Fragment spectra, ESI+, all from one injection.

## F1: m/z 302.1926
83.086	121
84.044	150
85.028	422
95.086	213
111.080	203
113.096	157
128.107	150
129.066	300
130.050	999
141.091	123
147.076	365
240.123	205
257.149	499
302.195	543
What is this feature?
Small ions: 95.086 C7H11+, 85.028 C4H5O2+, 84.044 C4H6NO+, 83.086 C6H11+. Formula: undetermined. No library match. Elutes at 156 s.

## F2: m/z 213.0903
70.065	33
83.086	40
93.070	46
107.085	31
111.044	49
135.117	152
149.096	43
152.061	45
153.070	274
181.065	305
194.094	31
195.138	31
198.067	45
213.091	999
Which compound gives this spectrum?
Losses from the precursor: CH4O to 181.065, C2H4O2 to 153.070. Small ions: 149.096 C10H13O+, 135.117 C10H15+, 111.044 C6H7O2+, 107.085 C8H11+, 93.070 C7H9+, 83.086 C6H11+, 70.065 C4H8N+. Formula: undetermined. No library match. Elutes at 158 s.

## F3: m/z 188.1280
57.070	301	C4H9+
58.029	75	C2H4NO+
71.086	291	C5H11+
72.045	41	C3H6NO+
72.081	73	C4H10N+
88.112	48	C5H14N+
100.039	555	C4H6NO2+ loss of C5H12O
111.117	73	C8H15+ loss of CH3NO3
128.107	65	C7H14NO+ loss of C2H4O2
170.118	851	C9H16NO2+ loss of H2O
170.154	999
171.121	45
171.157	44
Annotation?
Ion C9H18NO3+, likely [M+H]+ of C9H17NO3; structure open. Elutes at 158 s.
Chance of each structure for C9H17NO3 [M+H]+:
- 4-oxo-4-(pentylamino)butanoic acid, CCCCCNC(=O)CCC(=O)O 0.16
- none of these 0.84

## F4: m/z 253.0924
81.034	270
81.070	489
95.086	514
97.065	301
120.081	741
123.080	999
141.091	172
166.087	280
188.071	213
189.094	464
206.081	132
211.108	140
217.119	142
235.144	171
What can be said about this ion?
Tentative formulas, best first: C10H13N4O4+ (score 0.32, explains 67%). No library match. Elutes at 170 s.

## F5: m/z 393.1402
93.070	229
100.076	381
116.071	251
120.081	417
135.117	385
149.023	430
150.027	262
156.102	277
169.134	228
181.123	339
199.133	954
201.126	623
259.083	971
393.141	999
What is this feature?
Small ions: 169.134 C9H17N2O+, 156.102 C8H14NO2+, 135.117 C10H15+, 120.081 C8H10N+, 116.071 C5H10NO2+, 100.076 C5H10NO+, 93.070 C7H9+. Tentative formulas, best first: C17H21N4O7+ (score 0.50, explains 97%). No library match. Elutes at 170 s.

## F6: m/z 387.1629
60.081	162
85.028	529	C4H5O2+
114.066	124
119.085	289	C9H11+
121.101	189	C9H13+
133.101	314	C10H13+
149.096	113	C10H13O+
175.148	300	C13H19+
191.107	204	C12H15O2+
209.115	183	C10H18NaO3+
210.118	220
211.131	999	C10H20NaO3+
288.231	148
387.163	536	C16H28NaO9+ precursor
Annotation?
Best ion formula, uncertain: C16H28NaO9+. Elutes at 177 s.

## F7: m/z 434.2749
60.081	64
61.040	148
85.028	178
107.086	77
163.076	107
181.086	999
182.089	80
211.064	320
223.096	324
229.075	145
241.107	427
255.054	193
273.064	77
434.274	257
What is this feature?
Small ions: 107.086 C8H11+, 85.028 C4H5O2+, 60.081 C3H10N+. Formula: undetermined. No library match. Elutes at 177 s.

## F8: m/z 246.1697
61.040	217
81.070	207	C6H9+
84.960	251
91.054	350	C7H7+
123.117	206	C9H15+
129.066	190
130.065	488	C9H8N+
144.992	330
147.117	194	C11H15+ loss of CH9NO4
158.154	265	C9H20NO+ loss of C3H4O3
163.003	999
210.149	294	C12H20NO2+ loss of 2 H2O
228.159	440	C12H22NO3+ loss of H2O
229.143	173	C12H21O4+ loss of NH3
Annotation?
Best ion formula, uncertain: C12H24NO4+. Elutes at 184 s.

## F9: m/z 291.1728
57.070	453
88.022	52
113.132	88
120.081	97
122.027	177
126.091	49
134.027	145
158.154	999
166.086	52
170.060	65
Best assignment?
Small ions: 158.154 C9H20NO+, 113.132 C8H17+, 57.070 C4H9+. Tentative formulas, best first: C13H27N2O3S+ (score 0.36, explains 85%). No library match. Elutes at 187 s.

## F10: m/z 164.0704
69.034	55	C4H5O+ loss of C5H5NO
91.054	84	C7H7+ loss of C2H3NO2
93.070	70	C7H9+ loss of C2HNO2
100.076	73
105.070	67	C8H9+ loss of CHNO2
119.085	102
121.065	73	C8H9O+ loss of HNCO
135.080	113
136.076	999	C8H10NO+ loss of CO
137.079	56
141.025	336
146.060	59	C9H8NO+ loss of H2O
147.044	63	C9H7O2+ loss of NH3
164.070	375	C9H10NO2+ precursor
Which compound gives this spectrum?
Ion C9H10NO2+, likely [M+H]+ of C9H9NO2; structure open. Elutes at 188 s.

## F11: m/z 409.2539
57.070	999	C4H9+
71.086	70	C5H11+
107.085	66	C8H11+
109.101	100	C8H13+
113.132	330	C8H17+
133.101	75	C10H13+
135.117	67	C10H15+
136.120	67
151.112	97	C10H15O+
153.127	56	C10H17O+
154.131	53
233.116	45
Best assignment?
Best ion formula, uncertain: C18H37N2O8+. This ion alone may not settle the call. Elutes at 193 s.

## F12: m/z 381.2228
57.070	999	C4H9+
71.086	77	C5H11+
113.132	333	C8H17+
141.127	93	C9H17O+
169.122	104	C10H17O2+
Annotation?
Best ion formula, uncertain: C16H33N2O8+. This ion alone may not settle the call. Elutes at 193 s.

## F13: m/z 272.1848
55.055	84	C4H7+
84.044	84	C4H6NO+
84.081	264	C5H10N+
85.028	232	C4H5O2+
97.101	96	C7H13+
125.096	65	C8H13O+
129.066	67
130.050	269	C5H8NO3+
130.086	999	C6H12NO2+
147.076	90
148.097	239	C6H14NO3+
183.080	217
272.185	323	C14H26NO4+ precursor
What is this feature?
Best ion formula, uncertain: C14H26NO4+. Elutes at 194 s.

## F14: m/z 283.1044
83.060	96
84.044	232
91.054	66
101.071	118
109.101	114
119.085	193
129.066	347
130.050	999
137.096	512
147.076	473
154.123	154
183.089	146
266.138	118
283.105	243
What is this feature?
Small ions: 147.076 C5H11N2O3+, 137.096 C9H13O+, 130.050 C5H8NO3+, 129.066 C5H9N2O2+, 119.085 C9H11+, 109.101 C8H13+, 101.071 C4H9N2O+, 91.054 C7H7+, 84.044 C4H6NO+, 83.060 C4H7N2+. Formula: undetermined. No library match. Elutes at 196 s.

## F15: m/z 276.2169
60.045	561	C2H6NO+
67.054	131	C5H7+
81.070	232	C6H9+
93.070	157	C7H9+
95.085	309	C7H11+
107.085	164	C8H11+
109.101	124	C8H13+
135.117	123	C10H15+
144.081	999
145.084	375
222.185	209	C14H24NO+ loss of 3 H2O
240.196	256	C14H26NO2+ loss of 2 H2O
258.206	387	C14H28NO3+ loss of H2O
276.216	513	C14H30NO4+ precursor
What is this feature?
Ion formula C14H30NO4+; adduct and structure open. Elutes at 202 s.

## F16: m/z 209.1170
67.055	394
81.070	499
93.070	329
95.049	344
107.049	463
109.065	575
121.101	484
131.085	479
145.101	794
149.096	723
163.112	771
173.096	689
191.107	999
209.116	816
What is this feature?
Losses from the precursor: H2O to 191.107, CH2O2 to 163.112, C2H4O2 to 149.096, CH2O2 + H2O to 145.101. Small ions: 163.112 C11H15O+, 149.096 C10H13O+, 145.101 C11H13+, 131.085 C10H11+, 121.101 C9H13+, 109.065 C7H9O+, 107.049 C7H7O+, 95.049 C6H7O+, 93.070 C7H9+, 81.070 C6H9+, 67.055 C5H7+. Formula: undetermined. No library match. Elutes at 203 s.

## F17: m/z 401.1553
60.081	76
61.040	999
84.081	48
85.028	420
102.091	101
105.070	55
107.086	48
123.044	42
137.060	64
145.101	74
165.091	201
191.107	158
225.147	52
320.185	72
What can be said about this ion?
Tentative formulas, best first: C17H25N2O9+ (score 0.71, explains 92%). If C17H25N2O9+: fragment formulas: 191.107 C12H15O2+, 165.091 C10H13O2+, 145.101 C11H13+, 137.060 C8H9O2+, 123.044 C7H7O2+, 107.086 C8H11+, 105.070 C8H9+, 102.091 C5H12NO+, 85.028 C4H5O2+, 84.081 C5H10N+, 60.081 C3H10N+. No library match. Elutes at 205 s.

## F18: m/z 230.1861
57.070	999	C4H9+
61.040	95
81.070	118	C6H9+
85.028	228	C4H5O2+
93.070	92	C7H9+
95.086	94	C7H11+
113.132	272	C8H17+
126.091	173	C7H12NO+
135.117	129	C10H15+ loss of CH9N3O2
147.117	179
151.075	212
155.049	317
158.154	231	C9H20NO+ loss of C2H4N2O
185.129	136	C9H17N2O2+ loss of C2H7N
Identity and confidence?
Best ion formula, uncertain: C11H24N3O2+. This spectrum alone may not be enough to confirm it. Elutes at 211 s.

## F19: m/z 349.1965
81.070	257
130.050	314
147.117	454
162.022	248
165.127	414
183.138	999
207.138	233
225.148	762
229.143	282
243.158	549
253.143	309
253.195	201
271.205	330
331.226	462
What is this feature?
Small ions: 147.117 C11H15+, 130.050 C5H8NO3+, 81.070 C6H9+. Tentative formulas, best first: C15H29N2O7+ (score 0.34, explains 85%). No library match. Elutes at 212 s.

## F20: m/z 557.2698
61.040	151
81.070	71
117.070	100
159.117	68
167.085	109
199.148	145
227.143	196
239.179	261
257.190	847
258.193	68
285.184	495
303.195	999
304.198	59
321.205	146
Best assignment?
Small ions: 159.117 C12H15+, 117.070 C9H9+, 81.070 C6H9+. Tentative formulas, best first: C26H41N2O11+ (score 0.35, explains 100%). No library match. Elutes at 215 s.

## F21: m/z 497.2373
81.070	201	C6H9+
135.080	300	C9H11O+
167.085	901	C13H11+
168.089	193
180.102	320
199.148	303	C15H19+
227.144	179	C16H19O+
239.178	266	C18H23+
243.102	300	C15H15O3+
257.190	999	C18H25O+
285.184	445	C19H25O2+
292.118	235
303.195	604	C19H27O3+
321.167	211
What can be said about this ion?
Best ion formula, uncertain: C25H37O10+. Elutes at 215 s.

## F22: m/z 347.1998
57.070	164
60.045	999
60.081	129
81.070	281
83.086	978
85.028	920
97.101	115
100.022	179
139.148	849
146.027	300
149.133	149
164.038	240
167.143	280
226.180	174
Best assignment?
Tentative formulas, best first: C16H31N2O4S+ (score 0.58, explains 100%). The first would be C16H30N2O4S as [M+H]+. If C16H31N2O4S+: main product ions: 226.180 C13H24NO2+, 167.143 C11H19O+, 164.038 C5H10NO3S+, 149.133 C11H17+, 146.027 C5H8NO2S+, 139.148 C10H19+, 100.022 C4H6NS+, 97.101 C7H13+, 85.028 C4H5O2+, 83.086 C6H11+, 81.070 C6H9+, 60.081 C3H10N+, 60.045 C2H6NO+, 57.070 C4H9+. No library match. Elutes at 215 s.

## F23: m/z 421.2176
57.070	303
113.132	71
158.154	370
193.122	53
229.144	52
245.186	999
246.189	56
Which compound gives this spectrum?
Best ion formula, uncertain: C21H34NaO7+. This ion alone may not settle the call. Elutes at 217 s.

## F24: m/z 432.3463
81.070	21	C6H9+
85.028	20	C4H5O2+
95.085	24	C7H11+
109.101	19	C8H13+
119.086	23	C9H11+
121.101	20	C9H13+
161.133	26	C12H17+
167.085	237	C13H11+
168.088	22
179.106	18	C11H15O2+
180.102	18	C10H14NO2+
221.153	41	C14H21O2+
257.150	19
432.347	999	C27H46NO3+ precursor
Annotation?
Best ion formula, uncertain: C27H46NO3+. Elutes at 222 s.

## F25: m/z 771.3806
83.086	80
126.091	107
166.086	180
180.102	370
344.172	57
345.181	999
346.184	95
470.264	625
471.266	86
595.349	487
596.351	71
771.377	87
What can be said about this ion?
Losses from the precursor: C6H8O6 to 595.349. Small ions: 126.091 C7H12NO+, 83.086 C6H11+. Formula: undetermined. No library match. Elutes at 224 s.

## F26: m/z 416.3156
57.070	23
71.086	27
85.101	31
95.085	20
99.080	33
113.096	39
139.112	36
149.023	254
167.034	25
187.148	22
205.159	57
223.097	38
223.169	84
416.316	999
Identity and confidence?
Tentative formulas, best first: C26H42NO3+ (score 0.69, explains 87%). If C26H42NO3+: fragments: 223.169 C14H23O2+, 205.159 C14H21O+, 187.148 C14H19+, 149.023 C8H5O3+, 139.112 C9H15O+, 113.096 C7H13O+, 99.080 C6H11O+, 95.085 C7H11+, 85.101 C6H13+, 71.086 C5H11+, 57.070 C4H9+. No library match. Elutes at 225 s.

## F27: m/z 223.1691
71.086	555	C5H11+
81.070	361	C6H9+
85.101	384	C6H13+
93.070	544	C7H9+
95.085	456	C7H11+
99.080	599	C6H11O+
107.085	455	C8H11+
109.101	339	C8H13+
113.096	346	C7H13O+
121.101	484	C9H13+
149.023	999
163.148	416	C12H19+ loss of C2H4O2
205.159	498	C14H21O+ loss of H2O
223.169	403	C14H23O2+ precursor
Which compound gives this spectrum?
Ion formula C14H23O2+; adduct and structure open. Elutes at 225 s.

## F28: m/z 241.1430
67.055	339	C5H7+
81.070	535	C6H9+
93.070	434	C7H9+
95.085	952	C7H11+
121.101	396	C9H13+
135.117	513	C10H15+
145.101	332	C11H13+ loss of C2H8O4
159.117	723	C12H15+ loss of CH6O4
167.085	999
181.122	310	C11H17O2+ loss of C2H4O2
187.112	576	C13H15O+ loss of 3 H2O
205.122	725	C13H17O2+ loss of 2 H2O
223.133	348	C13H19O3+ loss of H2O
223.169	351
Which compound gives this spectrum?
Ion formula C13H21O4+; adduct and structure open. Elutes at 229 s.

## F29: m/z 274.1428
69.070	89	C5H9+
86.096	194	C5H12N+
112.076	87	C6H10NO+
123.044	112	C7H7O2+
133.065	48	C9H9O+
147.044	111	C9H7O2+
152.107	96	C9H14NO+
161.060	114	C10H9O2+
171.044	68	C11H7O2+
189.055	999	C11H9O3+ loss of C5H11N
190.058	49
238.216	168
256.227	176
274.143	976	C16H20NO3+ precursor
What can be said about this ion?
[M+H]+ of C16H19NO3; a weak lead is O=C(C=CC=Cc1ccc(O)c(O)c1)N1CCCCC1 or something close to it. Elutes at 231 s.
Chance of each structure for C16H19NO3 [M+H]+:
- O=C(C=CC=Cc1ccc(O)c(O)c1)N1CCCCC1 0.41
- none of these 0.59

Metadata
Organism or sample type: Homo sapiens
Mass spectrometer: Q Exactive
Material: urine
Method: C18 RP-UHPLC, positive mode, Q Exactive
Dataset: IIN - Seed Urine Data
Repository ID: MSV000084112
